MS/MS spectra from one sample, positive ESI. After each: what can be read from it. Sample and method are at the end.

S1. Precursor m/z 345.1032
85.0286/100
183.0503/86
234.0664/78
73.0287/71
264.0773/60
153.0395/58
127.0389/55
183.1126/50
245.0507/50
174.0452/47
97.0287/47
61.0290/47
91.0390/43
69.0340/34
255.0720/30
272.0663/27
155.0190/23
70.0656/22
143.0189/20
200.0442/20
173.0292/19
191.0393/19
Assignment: Mass differences fit C6H10O5 to 183.0503. Fragments with one fitting formula: 127.0389 C6H7O3+, 97.0287 C5H5O2+, 91.0390 C3H7O3+, 85.0286 C4H5O2+, 73.0287 C3H5O2+, 70.0656 C4H8N+, 69.0340 C4H5O+. Often a marker: 70.0656 (proline immonium); isomers are possible. It comes off at 0.3 min.

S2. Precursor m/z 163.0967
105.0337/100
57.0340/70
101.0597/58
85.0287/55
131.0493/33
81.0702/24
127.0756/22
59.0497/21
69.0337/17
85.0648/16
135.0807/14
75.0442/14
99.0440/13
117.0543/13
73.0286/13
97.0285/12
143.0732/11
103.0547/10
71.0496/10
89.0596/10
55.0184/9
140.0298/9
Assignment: C7H15O4+; most likely C7H14O4 as [M+H]+. No structure assigned. It comes off at 0.5 min.
Peaks: 55.0184: C3H3O+ | 57.0340: C3H5O+ | 59.0497: C3H7O+ | 69.0337: C4H5O+ loss of C3H10O3 | 71.0496: C4H7O+ loss of C3H8O3 | 73.0286: C3H5O2+ loss of C4H10O2 | 75.0442: C3H7O2+ loss of C4H8O2 | 81.0702: C6H9+ loss of CH6O4 | 85.0287: C4H5O2+ loss of C3H10O2 | 85.0648: C5H9O+ loss of C2H6O3 | 89.0596: C4H9O2+ loss of C3H6O2 | 97.0285: C5H5O2+ loss of C2H10O2 | 99.0440: C5H7O2+ loss of C2H8O2 | 101.0597: C5H9O2+ loss of C2H6O2 | 117.0543: C5H9O3+ loss of C2H6O | 127.0756: C7H11O2+ loss of 2 H2O

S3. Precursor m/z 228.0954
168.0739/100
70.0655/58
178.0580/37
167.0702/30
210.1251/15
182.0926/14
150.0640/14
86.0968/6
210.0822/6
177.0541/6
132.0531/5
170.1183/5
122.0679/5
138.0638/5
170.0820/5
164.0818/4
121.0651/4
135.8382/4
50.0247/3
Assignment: Mass differences fit C2H4O2 to 168.0739. Fragments with one fitting formula: 70.0655 C4H8N+. Often a marker: 70.0655 (proline immonium); isomers are possible. It comes off at 0.4 min.

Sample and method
Source: Homo sapiens
MS platform: Q Exactive
Study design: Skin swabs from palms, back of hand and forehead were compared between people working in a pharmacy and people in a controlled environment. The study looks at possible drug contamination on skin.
Sample metadata: material: skin swab
Project: Pharm vs Control Skin study
